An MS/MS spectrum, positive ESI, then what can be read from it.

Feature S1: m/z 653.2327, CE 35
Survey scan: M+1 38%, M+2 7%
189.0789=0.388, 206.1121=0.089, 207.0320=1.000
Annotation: [M+H]+ of C33H36N2O12, probably Cromoglicate lisetil, CCOC(=O)c1cc(=O)c2c(OCC(COc3cccc4oc(C(=O)OCC)cc(=O)c34)OC(=O)C(N)CCCCN)cccc2o1. Confidence 0.82. Observed at 33.8 min.
Candidates for C33H36N2O12 [M+H]+, with the chance of each: Cromoglicate lisetil, CCOC(=O)c1cc(=O)c2c(OCC(COc3cccc4oc(C(=O)OCC)cc(=O)c34)OC(=O)C(N)CCCCN)cccc2o1: 82%; not listed: 18%
Peaks: 189.0789 C11H11NO2+•

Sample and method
Listed for the study as a whole: Petroselinum crispum, blank sample
Instrument: LTQ-FT (Thermo Fisher Scientific)
Sample metadata: treatment: cultivation shelf grown, 15N labeled; cultivar: Paramount; tissue: root
Data set: LC-MS analysis of parsley
